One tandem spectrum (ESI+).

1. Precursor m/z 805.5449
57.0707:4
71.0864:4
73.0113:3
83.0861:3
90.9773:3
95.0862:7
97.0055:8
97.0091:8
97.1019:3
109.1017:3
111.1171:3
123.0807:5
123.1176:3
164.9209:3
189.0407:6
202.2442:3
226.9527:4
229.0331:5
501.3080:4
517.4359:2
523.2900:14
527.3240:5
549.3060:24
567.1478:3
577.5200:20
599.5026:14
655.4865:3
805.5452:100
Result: Fragments with one fitting formula: 123.1176 C9H15+, 123.0807 C8H11O+, 111.1171 C8H15+, 109.1017 C8H13+, 97.1019 C7H13+, 95.0862 C7H11+, 83.0861 C6H11+, 71.0864 C5H11+, 57.0707 C4H9+. No formula scored well. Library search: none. Elutes at 15.5 min. Energy setting: 27.5.

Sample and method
Organism or sample type: Homo sapiens
Acquired on: Thermo Q Exactive Orbitrap
Study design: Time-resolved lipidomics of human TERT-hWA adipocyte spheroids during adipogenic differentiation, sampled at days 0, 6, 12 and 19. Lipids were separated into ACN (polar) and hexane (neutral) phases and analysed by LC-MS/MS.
Extract: hexane phase
Time: day 19
Method: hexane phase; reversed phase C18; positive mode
Material: Adipocyte spheroids
Strain: TERT-hWA
Treatment: adipogenic differentiation cocktail
Study: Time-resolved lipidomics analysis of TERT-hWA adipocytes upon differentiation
